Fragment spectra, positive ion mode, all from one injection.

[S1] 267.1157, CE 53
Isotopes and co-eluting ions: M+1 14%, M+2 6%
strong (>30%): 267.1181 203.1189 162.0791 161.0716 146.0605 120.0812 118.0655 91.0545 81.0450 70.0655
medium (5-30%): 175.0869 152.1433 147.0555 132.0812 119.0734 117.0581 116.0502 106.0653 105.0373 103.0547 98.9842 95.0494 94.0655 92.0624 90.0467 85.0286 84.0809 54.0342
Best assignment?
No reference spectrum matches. Candidate ion formulas, none certain: C13H19N2O2S+ 0.88. The first would be C13H18N2O2S as [M+H]+. Assuming C13H19N2O2S+: fragment formulas: 203.1189 C12H15N2O+, 175.0869 C10H11N2O+, 161.0716 C9H9N2O+, 152.1433 C10H18N+, 147.0555 C8H7N2O+, 146.0605 C9H8NO+, 132.0812 C9H10N+, 120.0812 C8H10N+, 118.0655 C8H8N+, 116.0502 C8H6N+, 106.0653 C7H8N+, 105.0373 C4H9OS+, 103.0547 C8H7+, 95.0494 C6H7O+, 94.0655 C6H8N+, 91.0545 C7H7+, 85.0286 C4H5O2+, 84.0809 C5H10N+, 81.0450 C4H5N2+, 70.0655 C4H8N+, 54.0342 C3H4N+. RT 7.2 min.

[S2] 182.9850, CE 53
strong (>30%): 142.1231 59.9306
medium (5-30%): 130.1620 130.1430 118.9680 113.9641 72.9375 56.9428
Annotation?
Likely inorganic or metal-containing ion. RT 7.2 min.

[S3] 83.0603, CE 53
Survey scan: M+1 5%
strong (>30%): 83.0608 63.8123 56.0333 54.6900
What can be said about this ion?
Composition C4H7N2+; not identified further. A better scan would help confirm this. Much of the strong signal is not assigned to this ion. RT 7.3 min.

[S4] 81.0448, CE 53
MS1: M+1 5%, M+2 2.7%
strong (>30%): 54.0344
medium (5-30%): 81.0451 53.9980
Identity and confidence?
Ion C4H5N2+, likely [M+H]+ of C4H4N2; structure open. RT 7.3 min.
Structure candidates for C4H4N2 [M+H]+, most likely first: Pyrimidine, c1cncnc1 (29%); Pyridazine, c1ccnnc1 (7%); Pyrazine, c1cnccn1 (7%); something else (57%)
Peaks: 54.0344: C3H4N+ (HCN lost); 81.0451: C4H5N2+ (precursor)

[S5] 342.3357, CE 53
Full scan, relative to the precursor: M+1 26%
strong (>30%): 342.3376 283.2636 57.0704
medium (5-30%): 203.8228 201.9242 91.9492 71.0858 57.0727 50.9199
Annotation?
[M]+ of C21H44NO2; a weak lead is hexadecanoylcholine, CCCCCCCCCCCCCCCC(=O)OCC[N+](C)(C)C or something close to it. Class: Organonitrogen compounds. RT 7.3 min.
Structure candidates for C21H44NO2 [M]+, most likely first: hexadecanoylcholine, CCCCCCCCCCCCCCCC(=O)OCC[N+](C)(C)C (40%); something else (60%)
Peaks: 57.0704: C4H9+; 71.0858: C5H11+; 283.2636: C18H35O2+ (C3H9N lost); 342.3376: C21H44NO2+ (precursor)

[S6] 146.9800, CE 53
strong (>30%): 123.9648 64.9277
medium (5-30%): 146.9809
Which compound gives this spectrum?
Likely inorganic or metal-containing ion. A better scan would help confirm this. RT 7.3 min.

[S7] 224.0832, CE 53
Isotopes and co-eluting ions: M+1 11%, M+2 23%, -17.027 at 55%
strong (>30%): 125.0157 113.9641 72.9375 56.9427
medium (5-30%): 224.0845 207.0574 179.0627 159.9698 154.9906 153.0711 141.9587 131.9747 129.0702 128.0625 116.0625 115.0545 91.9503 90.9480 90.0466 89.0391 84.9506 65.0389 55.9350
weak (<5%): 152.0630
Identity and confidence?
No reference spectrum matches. No formula scored well. Mass differences fit NH3 to 207.0574, CH3NO to 179.0627. RT 7.3 min.

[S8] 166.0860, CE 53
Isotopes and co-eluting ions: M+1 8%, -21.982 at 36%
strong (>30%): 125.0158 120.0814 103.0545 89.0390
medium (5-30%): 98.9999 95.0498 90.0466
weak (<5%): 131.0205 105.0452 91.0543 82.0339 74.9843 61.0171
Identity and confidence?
Composition C9H12NO2+; not identified further. RT 7.3 min.
Peaks: 89.0390: C7H5+ (C2H7NO2 lost); 90.0466: C7H6+•; 91.0543: C7H7+ (C2H5NO2 lost); 95.0498: C6H7O+ (C3H5NO lost); 103.0545: C8H7+ (CH5NO2 lost); 120.0814: C8H10N+ (CH2O2 lost)

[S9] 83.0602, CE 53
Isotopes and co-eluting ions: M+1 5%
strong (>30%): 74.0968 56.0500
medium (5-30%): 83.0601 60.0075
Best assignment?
Ion C4H7N2+, likely [M+H]+ of C4H6N2; structure open. RT 7.3 min.
Structure candidates for C4H6N2 [M+H]+, most likely first: Fomepizole, Cc1cn[nH]c1 (41%); 1-Methylimidazole, Cn1ccnc1 (13%); 4-methylimidazole, Cc1cnc[nH]1 (6%); something else (40%)
Peaks: 56.0500: C3H6N+ (HCN lost); 83.0601: C4H7N2+ (precursor)

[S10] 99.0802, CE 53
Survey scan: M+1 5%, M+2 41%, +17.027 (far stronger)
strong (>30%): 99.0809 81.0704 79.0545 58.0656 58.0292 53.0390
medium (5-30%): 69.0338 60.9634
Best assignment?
Ion C6H11O+, likely [M+H]+ of C6H10O; structure open. RT 7.3 min.

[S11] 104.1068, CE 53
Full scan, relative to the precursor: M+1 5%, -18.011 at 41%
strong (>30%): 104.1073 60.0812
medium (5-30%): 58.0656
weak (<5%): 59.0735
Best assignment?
[M]+ of C5H14NO; a weak lead is Choline, C[N+](C)(C)CCO or something close to it. Class: Organonitrogen compounds. RT 7.4 min.
Structure candidates for C5H14NO [M]+, most likely first: Choline, C[N+](C)(C)CCO (47%); something else (53%)
Peaks: 58.0656: C3H8N+ (C2H6O lost); 60.0812: C3H10N+ (C2H4O lost); 104.1073: C5H14NO+ (precursor)

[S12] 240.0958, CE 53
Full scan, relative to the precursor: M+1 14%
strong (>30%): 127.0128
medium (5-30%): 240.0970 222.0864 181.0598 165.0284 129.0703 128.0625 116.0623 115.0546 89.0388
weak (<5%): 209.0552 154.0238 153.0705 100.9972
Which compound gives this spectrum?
Composition C13H17ClNO+; not identified further. What was isolated is the M+2 isotope of that ion. RT 7.4 min.

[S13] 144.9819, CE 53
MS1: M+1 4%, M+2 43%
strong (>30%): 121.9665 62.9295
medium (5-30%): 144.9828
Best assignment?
Likely inorganic or metal-containing ion. RT 7.4 min.

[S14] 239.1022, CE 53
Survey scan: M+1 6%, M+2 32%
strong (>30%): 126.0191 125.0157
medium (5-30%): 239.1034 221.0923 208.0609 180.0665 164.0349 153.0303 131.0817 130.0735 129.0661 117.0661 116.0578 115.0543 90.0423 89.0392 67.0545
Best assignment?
Composition C13H17ClNO+; not identified further. What was isolated is the M+1 isotope of that ion. RT 7.4 min.

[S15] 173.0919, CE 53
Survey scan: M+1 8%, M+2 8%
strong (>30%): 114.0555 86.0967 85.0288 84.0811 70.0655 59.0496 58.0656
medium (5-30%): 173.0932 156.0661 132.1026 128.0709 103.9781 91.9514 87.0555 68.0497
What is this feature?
Tentatively prop-2-enyl (2S)-2,4-diamino-4-oxobutanoate, C=CCOC(=O)C(N)CC(N)=O (C7H12N2O3, [M+H]+). RT 7.4 min.
Structure candidates for C7H12N2O3 [M+H]+, most likely first: prop-2-enyl (2S)-2,4-diamino-4-oxobutanoate, C=CCOC(=O)C(N)CC(N)=O (54%); 4-amino-4-oxo-2-(prop-2-enylamino)butanoic acid, C=CCNC(CC(N)=O)C(=O)O (4%); something else (42%)
Peaks: 58.0656: C3H8N+; 59.0496: C3H7O+; 68.0497: C4H6N+; 70.0655: C4H8N+; 84.0811: C5H10N+ (C2H3NO3 lost); 85.0288: C4H5O2+ (C3H8N2O lost); 86.0967: C5H12N+ (C2HNO3 lost); 87.0555: C3H7N2O+ (C4H6O2 lost); 114.0555: C5H8NO2+ (C2H5NO lost); 128.0709: C6H10NO2+ (CH3NO lost); 156.0661: C7H10NO3+ (NH3 lost); 173.0932: C7H13N2O3+ (precursor)

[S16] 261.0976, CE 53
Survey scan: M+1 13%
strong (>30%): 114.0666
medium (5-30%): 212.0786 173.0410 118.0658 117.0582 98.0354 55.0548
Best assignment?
Ion C12H13N4O3+, likely [M+H]+ of C12H12N4O3; structure open. A better scan would help confirm this. RT 7.4 min.
Structure candidates for C12H12N4O3 [M+H]+, most likely first: Cn1c(N)nc(O)c1C1(O)C(=O)Nc2ccccc21 (12%); something else (88%)
Peaks: 55.0548: C4H7+; 98.0354: C3H4N3O+; 114.0666: C4H8N3O+; 117.0582: C8H7N+•; 118.0658: C8H8N+

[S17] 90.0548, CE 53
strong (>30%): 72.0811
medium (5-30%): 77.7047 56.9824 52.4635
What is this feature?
Composition C3H8NO2+; not identified further. A better scan would help confirm this. Much of the strong signal is not assigned to this ion. RT 7.4 min.

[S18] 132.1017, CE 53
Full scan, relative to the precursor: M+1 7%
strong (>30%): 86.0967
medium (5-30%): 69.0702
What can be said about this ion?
[M+H]+ of C6H13NO2; a weak lead is Isoleucine, CCC(C)C(N)C(=O)O or something close to it. Class: Carboxylic acids and derivatives. RT 7.5 min.
Structure candidates for C6H13NO2 [M+H]+, most likely first: Isoleucine, CCC(C)C(N)C(=O)O (26%); Leucine, CC(C)CC(N)C(=O)O (9%); Norleucine, CCCCC(N)C(=O)O (3%); something else (62%)
Peaks: 69.0702: C5H9+ (CH5NO2 lost); 86.0967: C5H12N+ (CH2O2 lost)

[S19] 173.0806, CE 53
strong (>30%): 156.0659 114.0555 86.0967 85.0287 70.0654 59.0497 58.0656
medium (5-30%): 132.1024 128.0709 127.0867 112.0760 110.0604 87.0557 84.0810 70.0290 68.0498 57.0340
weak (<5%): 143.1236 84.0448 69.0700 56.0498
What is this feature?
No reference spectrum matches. No formula scored well. The spectrum may be mixed. RT 7.5 min.

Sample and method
Source: Rattus norvegicus
Acquired on: Thermo Q Exactive Orbitrap
Sample metadata: treatment: fluoxetine; dose: 15 mg/kg/day; time: 3 weeks treatment; material: serum; health: chronic social isolation (depression model); chromatography: HILIC; SeQuant ZIC-HILIC (150 x 2.1mm,5um)
Study: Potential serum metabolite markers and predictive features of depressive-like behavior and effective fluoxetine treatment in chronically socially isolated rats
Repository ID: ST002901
